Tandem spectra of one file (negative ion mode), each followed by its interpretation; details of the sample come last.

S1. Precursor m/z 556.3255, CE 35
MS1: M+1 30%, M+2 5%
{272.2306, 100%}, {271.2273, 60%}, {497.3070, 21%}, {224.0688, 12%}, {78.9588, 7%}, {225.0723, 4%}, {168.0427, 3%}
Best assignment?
Tentative composition C25H51NO10P-. Another ion of the same compound would help confirm this. Some main peaks are unassigned, so the spectrum may be mixed. Retention time: 8.7 min.

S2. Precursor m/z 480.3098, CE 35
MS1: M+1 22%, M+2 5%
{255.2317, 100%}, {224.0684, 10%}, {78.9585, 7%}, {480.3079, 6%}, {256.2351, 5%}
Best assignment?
Ion C23H47NO7P-, likely [M-H]- of C23H48NO7P; structure open. Class: Glycerophospholipids. Estimated probability 0.99. Retention time: 8.7 min.
Possible structures for C23H48NO7P [M-H]- (probability): CCCCCCCCCCCCCCCC(=O)OCC(O)COP(=O)(O)OCCN(C)C (0.30); not listed (0.70)
Peaks: 78.9585: O3P-; 224.0684: C7H15NO5P-; 255.2317: C16H31O2-; 480.3079: precursor

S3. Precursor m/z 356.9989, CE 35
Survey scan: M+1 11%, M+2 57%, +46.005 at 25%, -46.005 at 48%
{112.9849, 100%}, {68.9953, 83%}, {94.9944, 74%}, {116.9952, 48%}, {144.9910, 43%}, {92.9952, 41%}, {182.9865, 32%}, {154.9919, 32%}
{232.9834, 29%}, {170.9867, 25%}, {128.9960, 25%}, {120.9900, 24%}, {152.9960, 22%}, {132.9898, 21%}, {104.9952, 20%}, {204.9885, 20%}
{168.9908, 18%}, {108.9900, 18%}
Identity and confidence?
Not annotated. Retention time: 8.7 min.

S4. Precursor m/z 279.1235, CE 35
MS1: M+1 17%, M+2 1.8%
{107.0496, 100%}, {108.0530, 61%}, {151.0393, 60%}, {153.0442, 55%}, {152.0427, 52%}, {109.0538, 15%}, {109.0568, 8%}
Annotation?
Ion C15H19O5-, likely [M-H]- of C15H20O5; structure open. Some main peaks are unassigned, so the spectrum may be mixed. Retention time: 8.6 min.

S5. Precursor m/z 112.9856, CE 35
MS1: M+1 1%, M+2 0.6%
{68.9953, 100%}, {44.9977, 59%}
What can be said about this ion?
Likely Trifluoroacetic acid, O=C(O)C(F)(F)F (C2HF3O2, [M-H]-). Class: Carboxylic acids and derivatives. Estimated probability 0.81. Retention time: 8.7 min.
Possible structures for C2HF3O2 [M-H]- (probability): Trifluoroacetic acid, O=C(O)C(F)(F)F (0.81); not listed (0.19)
Peaks: 68.9953: CF3-

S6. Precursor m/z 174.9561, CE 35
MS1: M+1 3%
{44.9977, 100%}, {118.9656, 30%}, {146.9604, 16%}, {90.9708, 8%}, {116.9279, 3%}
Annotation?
Likely inorganic or metal-containing ion. Estimated probability 0.80. Retention time: 8.7 min.

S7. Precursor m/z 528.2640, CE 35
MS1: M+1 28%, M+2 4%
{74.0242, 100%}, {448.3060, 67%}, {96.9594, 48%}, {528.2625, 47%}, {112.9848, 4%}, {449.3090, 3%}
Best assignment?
[M-H]- of C26H43NO8S; a weak lead is CC(CCC(=O)NCC(=O)O)C1CCC2C3C(O)CC4CC(OS(=O)(=O)O)CCC4(C)C3CCC12C or something close to it. Class: Steroids and steroid derivatives. Estimated probability 0.51. Retention time: 8.7 min.
Possible structures for C26H43NO8S [M-H]- (probability): CC(CCC(=O)NCC(=O)O)C1CCC2C3C(O)CC4CC(OS(=O)(=O)O)CCC4(C)C3CCC12C (0.25); glycochenodeoxycholic acid 7-sulfate, CC(CCC(=O)NCC(=O)O)C1CCC2C3C(OS(=O)(=O)O)CC4CC(O)CCC4(C)C3CCC12C (0.12); glycodeoxycholic acid 3-sulfate, CC(CCC(=O)NCC(=O)O)C1CCC2C3CCC4CC(OS(=O)(=O)O)CCC4(C)C3CC(O)C12C (0.05); not listed (0.58)
Peaks: 74.0242: C2H4NO2-; 96.9594: HO4S-; 528.2625: precursor

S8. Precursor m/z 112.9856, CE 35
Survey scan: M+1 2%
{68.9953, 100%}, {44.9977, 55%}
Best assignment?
Likely Trifluoroacetic acid, O=C(O)C(F)(F)F (C2HF3O2, [M-H]-). Class: Carboxylic acids and derivatives. Estimated probability 0.81. Retention time: 8.7 min.
Possible structures for C2HF3O2 [M-H]- (probability): Trifluoroacetic acid, O=C(O)C(F)(F)F (0.81); not listed (0.19)
Peaks: 68.9953: CF3-

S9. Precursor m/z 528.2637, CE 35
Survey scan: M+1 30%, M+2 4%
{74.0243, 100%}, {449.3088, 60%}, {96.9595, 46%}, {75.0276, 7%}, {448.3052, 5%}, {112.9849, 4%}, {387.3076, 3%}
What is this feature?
[M-H]- of C26H43NO8S; a weak lead is CC(CCC(=O)NCC(=O)O)C1CCC2C3C(O)CC4CC(OS(=O)(=O)O)CCC4(C)C3CCC12C or something close to it. Class: Steroids and steroid derivatives. Estimated probability 0.50. Retention time: 8.6 min.
Possible structures for C26H43NO8S [M-H]- (probability): CC(CCC(=O)NCC(=O)O)C1CCC2C3C(O)CC4CC(OS(=O)(=O)O)CCC4(C)C3CCC12C (0.19); glycochenodeoxycholic acid 7-sulfate, CC(CCC(=O)NCC(=O)O)C1CCC2C3C(OS(=O)(=O)O)CC4CC(O)CCC4(C)C3CCC12C (0.14); not listed (0.67)
Peaks: 74.0243: C2H4NO2-; 96.9595: HO4S-; 448.3052: C26H42NO5-

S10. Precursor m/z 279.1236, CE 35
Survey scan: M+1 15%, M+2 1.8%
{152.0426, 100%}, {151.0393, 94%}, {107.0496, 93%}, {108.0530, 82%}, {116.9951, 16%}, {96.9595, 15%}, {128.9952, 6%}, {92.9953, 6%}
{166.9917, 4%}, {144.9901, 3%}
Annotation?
Ion C15H19O5-, likely [M-H]- of C15H20O5; structure open. Some main peaks are unassigned, so the spectrum may be mixed. Retention time: 8.7 min.

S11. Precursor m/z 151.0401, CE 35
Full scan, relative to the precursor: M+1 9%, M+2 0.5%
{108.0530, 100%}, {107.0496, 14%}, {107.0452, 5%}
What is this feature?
The ion is C8H7O3-. Some main peaks are unassigned, so the spectrum may be mixed. Retention time: 8.6 min.

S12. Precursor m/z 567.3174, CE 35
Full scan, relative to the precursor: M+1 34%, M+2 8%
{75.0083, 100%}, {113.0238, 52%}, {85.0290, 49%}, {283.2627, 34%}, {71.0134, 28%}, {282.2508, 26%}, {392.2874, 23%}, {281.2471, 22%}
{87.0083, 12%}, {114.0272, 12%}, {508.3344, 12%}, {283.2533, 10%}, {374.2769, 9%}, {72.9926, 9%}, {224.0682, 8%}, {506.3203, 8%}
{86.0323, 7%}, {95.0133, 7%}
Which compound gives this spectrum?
[M-H]- of C30H48O10; a weak lead is CC(CCC(=O)O)C1CCC2C3C(O)CC4CC(OC5OC(C(=O)O)C(O)C(O)C5O)CCC4(C)C3CCC12C or something close to it. Estimated probability 0.67. Retention time: 8.7 min.
Possible structures for C30H48O10 [M-H]- (probability): chenodeoxycholoyl-24-O-(beta-glucuronate), CC(CCC(=O)OC1OC(C(=O)O)C(O)C(O)C1O)C1CCC2C3C(O)CC4CC(O)CCC4(C)C3CCC12C (0.05); CC(CCC(=O)O)C1CCC2C3C(O)CC4CC(OC5OC(C(=O)O)C(O)C(O)C5O)CCC4(C)C3CCC12C (0.03); hyodeoxycholate 6-O-(beta-glucuronate), CC(CCC(=O)O)C1CCC2C3CC(OC4OC(C(=O)O)C(O)C(O)C4O)C4CC(O)CCC4(C)C3CCC12C (0.03); not listed (0.89)
Peaks: 71.0134: C3H3O2-; 72.9926: C2HO3-; 75.0083: C2H3O3-; 85.0290: C4H5O2-; 87.0083: C3H3O3-; 95.0133: C5H3O2-; 113.0238: C5H5O3-; 281.2471: C18H33O2-; 283.2627: C18H35O2-

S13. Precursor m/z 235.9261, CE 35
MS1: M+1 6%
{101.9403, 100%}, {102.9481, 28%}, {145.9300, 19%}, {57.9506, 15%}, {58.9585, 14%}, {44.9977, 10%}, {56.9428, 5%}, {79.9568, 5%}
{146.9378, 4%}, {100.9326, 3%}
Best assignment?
Likely inorganic or metal-containing ion. Estimated probability 0.80. Retention time: 8.7 min.

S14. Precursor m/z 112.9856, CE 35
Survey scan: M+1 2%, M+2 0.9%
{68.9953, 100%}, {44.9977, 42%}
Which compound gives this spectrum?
Likely Trifluoroacetic acid, O=C(O)C(F)(F)F (C2HF3O2, [M-H]-). Class: Carboxylic acids and derivatives. Estimated probability 0.81. Retention time: 8.6 min.
Possible structures for C2HF3O2 [M-H]- (probability): Trifluoroacetic acid, O=C(O)C(F)(F)F (0.81); not listed (0.19)
Peaks: 68.9953: CF3-

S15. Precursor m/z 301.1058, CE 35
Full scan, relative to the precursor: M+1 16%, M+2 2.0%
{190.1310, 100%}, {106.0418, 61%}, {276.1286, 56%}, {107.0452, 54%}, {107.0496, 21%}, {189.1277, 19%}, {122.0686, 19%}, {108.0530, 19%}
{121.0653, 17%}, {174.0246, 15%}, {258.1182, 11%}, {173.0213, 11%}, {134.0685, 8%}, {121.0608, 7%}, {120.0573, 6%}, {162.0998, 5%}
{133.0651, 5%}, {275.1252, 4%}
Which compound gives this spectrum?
The ion is C15H18NaO5-. Another ion of the same compound would help confirm this. Some main peaks are unassigned, so the spectrum may be mixed. Retention time: 8.6 min.

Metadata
Organism or sample type: Homo sapiens
MS platform: Thermo Orbitrap Fusion Lumos Tribrid
Material: bone marrow serum
Treatment: CD19 CAR T cell therapy
Method: reversed-phase negative
Time: day 28 after CAR T infusion
Clinical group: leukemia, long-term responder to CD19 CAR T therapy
Run details: sample source: Bone marrow serum
Data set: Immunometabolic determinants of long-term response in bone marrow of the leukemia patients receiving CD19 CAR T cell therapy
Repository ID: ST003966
